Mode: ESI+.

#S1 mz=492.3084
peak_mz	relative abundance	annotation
184.1091	1000	C6H19NO3P+
104.1281	583
474.2401	177
227.0890	60
86.0410	57
102.0930	52
201.9921	37
263.2180	33
258.0840	33
123.1441	32
-> Likely the lipid LPC 16:2 (C24H46NO7P, [M+H]+). This scan alone may not settle the call. RT = 14.2 min

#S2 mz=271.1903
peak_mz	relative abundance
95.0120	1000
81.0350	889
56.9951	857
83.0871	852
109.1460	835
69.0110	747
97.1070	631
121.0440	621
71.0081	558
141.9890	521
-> Best ion formula, uncertain: C15H27O4+. Some main peaks are unassigned, so the spectrum may be mixed. RT = 14.2 min

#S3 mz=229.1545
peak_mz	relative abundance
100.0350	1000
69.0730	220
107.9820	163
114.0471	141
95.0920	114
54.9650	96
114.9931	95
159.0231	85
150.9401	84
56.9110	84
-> Best ion formula, uncertain: C11H21N2O3+. This scan alone may not settle the call. Some main peaks are unassigned, so the spectrum may be mixed. RT = 14.2 min

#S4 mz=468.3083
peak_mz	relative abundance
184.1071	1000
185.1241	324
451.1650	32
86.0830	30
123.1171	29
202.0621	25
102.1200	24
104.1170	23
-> Best ion formula, uncertain: C22H47NO7P+. This scan alone may not settle the call. Some main peaks are unassigned, so the spectrum may be mixed. RT = 14.2 min

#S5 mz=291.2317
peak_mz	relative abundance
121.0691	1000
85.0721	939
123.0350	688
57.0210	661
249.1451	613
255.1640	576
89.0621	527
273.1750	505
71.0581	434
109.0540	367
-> Best ion formula, uncertain: C19H31O2+. Some main peaks are unassigned, so the spectrum may be mixed. RT = 14.2 min

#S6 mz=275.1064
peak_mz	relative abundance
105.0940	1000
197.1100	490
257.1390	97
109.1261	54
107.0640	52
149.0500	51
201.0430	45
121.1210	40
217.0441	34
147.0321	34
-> Composition C19H15O2+; not identified further. This scan alone may not settle the call. Some main peaks are unassigned, so the spectrum may be mixed. RT = 14.2 min

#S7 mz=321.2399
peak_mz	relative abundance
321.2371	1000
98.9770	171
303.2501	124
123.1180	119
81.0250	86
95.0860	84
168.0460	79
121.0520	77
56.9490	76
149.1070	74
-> No formula scored well. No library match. RT = 14.1 min

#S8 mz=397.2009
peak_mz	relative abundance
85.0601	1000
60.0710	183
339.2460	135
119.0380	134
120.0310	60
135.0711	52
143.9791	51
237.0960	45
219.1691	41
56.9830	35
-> Composition C24H29O5+; not identified further. This scan alone may not settle the call. Some main peaks are unassigned, so the spectrum may be mixed. RT = 14.1 min

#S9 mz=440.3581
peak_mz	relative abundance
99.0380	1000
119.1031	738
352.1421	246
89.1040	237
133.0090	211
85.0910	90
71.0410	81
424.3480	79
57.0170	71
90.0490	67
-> Composition C22H50NO7+; not identified further. This scan alone may not settle the call. Some main peaks are unassigned, so the spectrum may be mixed. RT = 14.2 min

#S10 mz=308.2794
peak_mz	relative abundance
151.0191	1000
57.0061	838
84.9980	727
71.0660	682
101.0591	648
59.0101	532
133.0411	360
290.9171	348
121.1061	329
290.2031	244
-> No formula scored well. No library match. RT = 14.1 min

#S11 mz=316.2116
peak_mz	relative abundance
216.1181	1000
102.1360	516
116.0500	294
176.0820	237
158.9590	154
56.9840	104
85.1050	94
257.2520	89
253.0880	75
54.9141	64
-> Best ion formula, uncertain: C16H30NO5+. Some main peaks are unassigned, so the spectrum may be mixed. RT = 14.2 min

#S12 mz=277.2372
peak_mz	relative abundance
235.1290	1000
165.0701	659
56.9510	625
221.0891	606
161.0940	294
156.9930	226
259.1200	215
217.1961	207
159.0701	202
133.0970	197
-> No formula scored well. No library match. RT = 14.1 min

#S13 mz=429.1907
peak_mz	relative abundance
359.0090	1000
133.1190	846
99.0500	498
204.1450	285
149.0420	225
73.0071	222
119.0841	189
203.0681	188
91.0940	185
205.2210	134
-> No formula scored well. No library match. RT = 14.1 min

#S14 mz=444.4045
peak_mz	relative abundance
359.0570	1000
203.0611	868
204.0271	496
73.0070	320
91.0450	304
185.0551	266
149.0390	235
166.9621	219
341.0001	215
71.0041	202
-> Composition C26H54NO4+; not identified further. This scan alone may not settle the call. Some main peaks are unassigned, so the spectrum may be mixed. RT = 14.2 min

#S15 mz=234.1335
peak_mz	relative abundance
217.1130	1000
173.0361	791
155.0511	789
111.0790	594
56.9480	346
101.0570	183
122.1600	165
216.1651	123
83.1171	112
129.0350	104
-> Best ion formula, uncertain: C10H20NO5+. This scan alone may not settle the call. Some main peaks are unassigned, so the spectrum may be mixed. RT = 14.2 min

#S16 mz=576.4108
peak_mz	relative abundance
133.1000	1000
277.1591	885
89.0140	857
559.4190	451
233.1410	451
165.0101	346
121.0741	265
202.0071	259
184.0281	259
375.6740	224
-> Composition C30H58NO9+; not identified further. This scan alone may not settle the call. RT = 14.2 min

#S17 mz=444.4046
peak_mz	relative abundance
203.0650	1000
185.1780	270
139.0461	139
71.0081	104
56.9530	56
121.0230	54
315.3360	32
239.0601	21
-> Composition C26H54NO4+; not identified further. This scan alone may not settle the call. Some main peaks are unassigned, so the spectrum may be mixed. RT = 14.2 min

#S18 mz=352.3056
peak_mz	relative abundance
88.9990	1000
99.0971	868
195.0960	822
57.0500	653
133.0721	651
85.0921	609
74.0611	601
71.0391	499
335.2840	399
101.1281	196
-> Composition C18H42NO5+; not identified further. This scan alone may not settle the call. Some main peaks are unassigned, so the spectrum may be mixed. RT = 14.2 min

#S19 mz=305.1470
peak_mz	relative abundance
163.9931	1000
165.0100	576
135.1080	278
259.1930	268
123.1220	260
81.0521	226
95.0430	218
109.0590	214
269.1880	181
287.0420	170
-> Best ion formula, uncertain: C14H22N2NaO4+. This ion alone may not settle the call. RT = 14.1 min

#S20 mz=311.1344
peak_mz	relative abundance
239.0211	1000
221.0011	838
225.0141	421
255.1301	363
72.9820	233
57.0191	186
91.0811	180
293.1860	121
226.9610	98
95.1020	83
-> Reads as siloxane background ion. This scan alone may not settle the call. RT = 14.1 min

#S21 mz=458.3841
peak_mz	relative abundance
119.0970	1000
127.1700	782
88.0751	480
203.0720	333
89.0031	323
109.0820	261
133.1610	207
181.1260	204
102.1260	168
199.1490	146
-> No formula scored well. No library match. RT = 14.2 min

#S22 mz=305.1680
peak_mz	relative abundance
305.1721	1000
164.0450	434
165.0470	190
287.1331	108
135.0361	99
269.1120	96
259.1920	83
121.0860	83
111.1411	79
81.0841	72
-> No formula scored well. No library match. RT = 14.2 min

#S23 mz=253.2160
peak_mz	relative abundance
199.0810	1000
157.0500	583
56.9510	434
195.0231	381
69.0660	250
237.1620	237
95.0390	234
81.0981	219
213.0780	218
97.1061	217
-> No formula scored well. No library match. RT = 14.1 min

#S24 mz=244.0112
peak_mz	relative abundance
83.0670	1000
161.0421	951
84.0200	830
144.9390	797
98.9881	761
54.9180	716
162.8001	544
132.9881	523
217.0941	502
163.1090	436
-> No formula scored well. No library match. RT = 14.2 min

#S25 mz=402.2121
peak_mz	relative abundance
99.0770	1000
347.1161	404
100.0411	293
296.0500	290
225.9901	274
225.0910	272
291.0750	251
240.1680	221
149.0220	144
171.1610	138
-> Reads as siloxane background ion. This scan alone may not settle the call. RT = 14.2 min

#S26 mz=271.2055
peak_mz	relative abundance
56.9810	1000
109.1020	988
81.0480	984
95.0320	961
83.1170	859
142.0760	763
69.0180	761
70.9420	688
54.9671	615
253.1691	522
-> No formula scored well. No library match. RT = 14.1 min

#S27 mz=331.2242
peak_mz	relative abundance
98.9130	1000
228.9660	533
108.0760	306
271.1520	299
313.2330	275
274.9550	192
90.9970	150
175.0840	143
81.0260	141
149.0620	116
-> Best ion formula, uncertain: C19H32NaO3+. This ion alone may not settle the call. Some main peaks are unassigned, so the spectrum may be mixed. RT = 14.1 min

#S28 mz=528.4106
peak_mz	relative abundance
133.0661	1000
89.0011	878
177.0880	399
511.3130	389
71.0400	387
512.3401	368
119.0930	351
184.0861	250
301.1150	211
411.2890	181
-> Composition C26H58NO9+; not identified further. This scan alone may not settle the call. Some main peaks are unassigned, so the spectrum may be mixed. RT = 14.2 min

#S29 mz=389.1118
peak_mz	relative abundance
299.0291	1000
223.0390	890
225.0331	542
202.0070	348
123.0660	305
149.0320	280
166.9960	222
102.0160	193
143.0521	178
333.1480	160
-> No formula scored well. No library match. RT = 14.2 min

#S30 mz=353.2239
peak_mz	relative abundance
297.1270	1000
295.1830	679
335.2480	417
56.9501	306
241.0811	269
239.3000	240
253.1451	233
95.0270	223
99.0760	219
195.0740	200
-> No formula scored well. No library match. RT = 14.2 min

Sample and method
Source: Homo sapiens
Instrument: Orbitrap Eclipse
Study design: Lipidomics of NIST SRM 1950 reference plasma was used to test a capillary LC/nanoelectrospray method on an Orbitrap Tribrid instrument. MS/MS acquisition in the Orbitrap analyzer was compared with acquisition in the quadrupole linear ion trap (QLT), each in triplicate.
Method: MS/MS in quadrupole linear ion trap
Material: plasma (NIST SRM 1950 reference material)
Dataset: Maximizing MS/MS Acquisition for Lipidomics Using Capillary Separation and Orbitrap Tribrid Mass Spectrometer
Keywords: lipidomics, nanoLC, tribrid instrument
